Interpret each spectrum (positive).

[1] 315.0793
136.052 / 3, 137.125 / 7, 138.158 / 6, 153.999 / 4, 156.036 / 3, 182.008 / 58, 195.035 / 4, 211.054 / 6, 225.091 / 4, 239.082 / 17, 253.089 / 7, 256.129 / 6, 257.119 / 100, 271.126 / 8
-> Tentative composition C10H16N2NaO8+. A better scan would help confirm this. Much of the strong signal is not assigned to this ion. RT 172 s.

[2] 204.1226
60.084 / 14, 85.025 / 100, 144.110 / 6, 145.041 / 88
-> Tentative composition C9H18NO4+. Much of the strong signal is not assigned to this ion. RT 172 s.

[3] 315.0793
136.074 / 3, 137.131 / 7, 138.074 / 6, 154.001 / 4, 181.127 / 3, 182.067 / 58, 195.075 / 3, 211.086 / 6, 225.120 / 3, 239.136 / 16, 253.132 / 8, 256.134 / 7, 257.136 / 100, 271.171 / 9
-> Tentative composition C10H16N2NaO8+. A better scan would help confirm this. Much of the strong signal is not assigned to this ion. RT 173 s.

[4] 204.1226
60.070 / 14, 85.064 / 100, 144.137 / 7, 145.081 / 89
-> Tentative composition C9H18NO4+. Much of the strong signal is not assigned to this ion. RT 173 s.

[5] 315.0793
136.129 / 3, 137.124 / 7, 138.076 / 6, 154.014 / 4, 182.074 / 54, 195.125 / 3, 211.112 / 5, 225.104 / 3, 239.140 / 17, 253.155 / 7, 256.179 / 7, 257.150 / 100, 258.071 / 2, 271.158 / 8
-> Tentative composition C10H16N2NaO8+. A better scan would help confirm this. Much of the strong signal is not assigned to this ion. RT 174 s.

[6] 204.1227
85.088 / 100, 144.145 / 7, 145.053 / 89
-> Tentative composition C9H18NO4+. A better scan would help confirm this. Estimated probability 0.71. RT 174 s.

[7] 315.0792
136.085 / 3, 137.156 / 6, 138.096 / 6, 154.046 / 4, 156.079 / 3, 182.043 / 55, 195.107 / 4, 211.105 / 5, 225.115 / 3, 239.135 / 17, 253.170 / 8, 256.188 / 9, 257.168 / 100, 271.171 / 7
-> Tentative composition C10H16N2NaO8+. A better scan would help confirm this. Much of the strong signal is not assigned to this ion. RT 174 s.

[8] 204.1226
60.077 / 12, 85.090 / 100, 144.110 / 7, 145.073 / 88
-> Tentative composition C9H18NO4+. A better scan would help confirm this. Estimated probability 0.70. RT 175 s.

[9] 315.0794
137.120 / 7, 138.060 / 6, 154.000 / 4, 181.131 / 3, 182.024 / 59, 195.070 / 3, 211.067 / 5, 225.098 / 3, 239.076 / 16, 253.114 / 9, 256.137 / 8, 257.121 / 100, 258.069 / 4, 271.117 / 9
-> Tentative composition C10H16N2NaO8+. A better scan would help confirm this. Much of the strong signal is not assigned to this ion. RT 175 s.

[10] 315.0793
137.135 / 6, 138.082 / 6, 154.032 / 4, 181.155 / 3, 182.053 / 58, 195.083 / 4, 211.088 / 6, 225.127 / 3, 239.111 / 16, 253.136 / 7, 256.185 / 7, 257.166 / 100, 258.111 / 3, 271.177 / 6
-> Tentative composition C10H16N2NaO8+. A better scan would help confirm this. Much of the strong signal is not assigned to this ion. RT 176 s.

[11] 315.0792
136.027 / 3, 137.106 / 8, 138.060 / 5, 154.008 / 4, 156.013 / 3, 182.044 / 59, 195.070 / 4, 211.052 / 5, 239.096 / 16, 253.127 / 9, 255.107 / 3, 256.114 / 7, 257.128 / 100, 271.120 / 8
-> Tentative composition C10H16N2NaO8+. A better scan would help confirm this. Much of the strong signal is not assigned to this ion. RT 177 s.

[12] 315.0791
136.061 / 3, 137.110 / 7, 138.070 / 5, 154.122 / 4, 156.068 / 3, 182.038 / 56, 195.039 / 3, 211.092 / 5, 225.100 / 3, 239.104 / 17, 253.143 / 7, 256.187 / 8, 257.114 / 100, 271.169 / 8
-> Tentative composition C10H16N2NaO8+. A better scan would help confirm this. Much of the strong signal is not assigned to this ion. RT 178 s.

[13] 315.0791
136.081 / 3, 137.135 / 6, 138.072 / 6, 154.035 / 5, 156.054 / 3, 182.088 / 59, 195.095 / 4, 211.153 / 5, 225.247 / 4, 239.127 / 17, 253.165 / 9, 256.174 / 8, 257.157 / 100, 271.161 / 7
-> Tentative composition C10H16N2NaO8+. A better scan would help confirm this. Much of the strong signal is not assigned to this ion. RT 179 s.

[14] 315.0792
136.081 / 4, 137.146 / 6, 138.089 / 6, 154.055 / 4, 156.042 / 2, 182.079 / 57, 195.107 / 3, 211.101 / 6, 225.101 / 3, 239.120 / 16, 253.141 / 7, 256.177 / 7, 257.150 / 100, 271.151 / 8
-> Tentative composition C10H16N2NaO8+. A better scan would help confirm this. Much of the strong signal is not assigned to this ion. RT 180 s.

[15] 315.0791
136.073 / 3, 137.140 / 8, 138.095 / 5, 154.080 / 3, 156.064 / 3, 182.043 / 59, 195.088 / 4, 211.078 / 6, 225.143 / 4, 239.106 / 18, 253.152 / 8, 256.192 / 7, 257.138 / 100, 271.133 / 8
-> Tentative composition C10H16N2NaO8+. A better scan would help confirm this. Much of the strong signal is not assigned to this ion. RT 181 s.

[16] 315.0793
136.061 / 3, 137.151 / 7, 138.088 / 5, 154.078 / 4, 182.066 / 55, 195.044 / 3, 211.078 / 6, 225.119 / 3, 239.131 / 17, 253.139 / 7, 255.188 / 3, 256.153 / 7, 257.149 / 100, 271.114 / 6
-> Tentative composition C10H16N2NaO8+. A better scan would help confirm this. Much of the strong signal is not assigned to this ion. RT 182 s.

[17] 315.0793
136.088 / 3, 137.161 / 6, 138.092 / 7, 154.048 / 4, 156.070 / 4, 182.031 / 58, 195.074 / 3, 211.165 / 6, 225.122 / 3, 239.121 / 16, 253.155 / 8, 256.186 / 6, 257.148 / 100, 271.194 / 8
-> Tentative composition C10H16N2NaO8+. A better scan would help confirm this. Much of the strong signal is not assigned to this ion. RT 183 s.

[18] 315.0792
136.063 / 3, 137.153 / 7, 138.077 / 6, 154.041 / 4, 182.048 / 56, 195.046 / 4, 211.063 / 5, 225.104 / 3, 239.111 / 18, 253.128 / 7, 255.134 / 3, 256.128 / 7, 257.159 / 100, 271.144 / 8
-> Tentative composition C10H16N2NaO8+. A better scan would help confirm this. Much of the strong signal is not assigned to this ion. RT 184 s.

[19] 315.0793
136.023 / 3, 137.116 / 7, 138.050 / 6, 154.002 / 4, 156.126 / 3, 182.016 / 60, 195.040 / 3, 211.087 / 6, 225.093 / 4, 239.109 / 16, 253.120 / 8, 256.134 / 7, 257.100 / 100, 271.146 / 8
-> Tentative composition C10H16N2NaO8+. A better scan would help confirm this. Much of the strong signal is not assigned to this ion. RT 184 s.

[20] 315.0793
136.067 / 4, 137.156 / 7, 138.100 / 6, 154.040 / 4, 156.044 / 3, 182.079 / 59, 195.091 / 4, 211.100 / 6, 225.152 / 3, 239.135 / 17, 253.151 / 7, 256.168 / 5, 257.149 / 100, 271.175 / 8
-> Tentative composition C10H16N2NaO8+. A better scan would help confirm this. Much of the strong signal is not assigned to this ion. RT 186 s.

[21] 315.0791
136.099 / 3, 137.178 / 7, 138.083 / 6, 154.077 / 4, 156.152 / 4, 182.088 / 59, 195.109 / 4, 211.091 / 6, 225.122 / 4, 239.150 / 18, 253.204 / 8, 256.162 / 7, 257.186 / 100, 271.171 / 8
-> Tentative composition C10H16N2NaO8+. A better scan would help confirm this. Much of the strong signal is not assigned to this ion. RT 187 s.

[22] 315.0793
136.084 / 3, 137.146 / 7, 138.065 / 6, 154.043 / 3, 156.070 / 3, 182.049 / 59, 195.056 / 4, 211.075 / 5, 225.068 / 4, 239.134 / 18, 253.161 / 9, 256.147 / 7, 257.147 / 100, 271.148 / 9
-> Tentative composition C10H16N2NaO8+. A better scan would help confirm this. Much of the strong signal is not assigned to this ion. RT 188 s.

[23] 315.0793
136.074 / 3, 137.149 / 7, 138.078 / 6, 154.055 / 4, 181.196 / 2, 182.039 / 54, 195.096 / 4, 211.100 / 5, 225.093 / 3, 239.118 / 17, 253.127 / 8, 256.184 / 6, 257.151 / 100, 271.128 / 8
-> Tentative composition C10H16N2NaO8+. A better scan would help confirm this. Much of the strong signal is not assigned to this ion. RT 189 s.

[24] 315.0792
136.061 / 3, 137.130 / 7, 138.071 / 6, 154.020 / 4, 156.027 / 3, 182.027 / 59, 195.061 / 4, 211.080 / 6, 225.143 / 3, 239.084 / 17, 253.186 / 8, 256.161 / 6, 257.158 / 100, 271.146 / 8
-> Tentative composition C10H16N2NaO8+. A better scan would help confirm this. Much of the strong signal is not assigned to this ion. RT 190 s.

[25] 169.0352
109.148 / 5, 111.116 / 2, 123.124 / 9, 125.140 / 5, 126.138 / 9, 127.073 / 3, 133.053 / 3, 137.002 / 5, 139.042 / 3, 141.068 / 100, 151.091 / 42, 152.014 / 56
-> The ion is C5H5N4O3+. A better scan would help confirm this. Much of the strong signal is not assigned to this ion. RT 190 s.

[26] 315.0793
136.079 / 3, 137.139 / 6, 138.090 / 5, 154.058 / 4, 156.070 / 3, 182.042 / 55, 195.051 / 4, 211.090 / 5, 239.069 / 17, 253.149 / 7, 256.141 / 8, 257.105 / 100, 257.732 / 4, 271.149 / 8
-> Tentative composition C10H16N2NaO8+. Much of the strong signal is not assigned to this ion. RT 191 s.

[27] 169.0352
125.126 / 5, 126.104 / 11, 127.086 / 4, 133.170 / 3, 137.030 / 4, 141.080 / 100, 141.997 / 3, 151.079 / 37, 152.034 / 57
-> The ion is C5H5N4O3+. A better scan would help confirm this. Much of the strong signal is not assigned to this ion. RT 191 s.

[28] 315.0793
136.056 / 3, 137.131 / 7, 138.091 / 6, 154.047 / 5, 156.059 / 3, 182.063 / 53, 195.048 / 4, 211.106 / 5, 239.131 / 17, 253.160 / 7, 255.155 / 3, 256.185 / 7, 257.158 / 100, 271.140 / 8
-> Tentative composition C10H16N2NaO8+. A better scan would help confirm this. Much of the strong signal is not assigned to this ion. RT 192 s.

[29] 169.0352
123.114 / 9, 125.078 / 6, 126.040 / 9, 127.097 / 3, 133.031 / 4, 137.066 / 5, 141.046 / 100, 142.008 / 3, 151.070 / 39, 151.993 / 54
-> The ion is C5H5N4O3+. A better scan would help confirm this. Much of the strong signal is not assigned to this ion. RT 192 s.

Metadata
Organism: Homo sapiens
Instrument: LTQ Orbitrap Velos (Thermo Scientific)
Study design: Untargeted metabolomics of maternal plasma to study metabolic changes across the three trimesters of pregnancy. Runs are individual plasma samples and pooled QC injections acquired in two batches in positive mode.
Sample metadata: material: maternal plasma
Dataset: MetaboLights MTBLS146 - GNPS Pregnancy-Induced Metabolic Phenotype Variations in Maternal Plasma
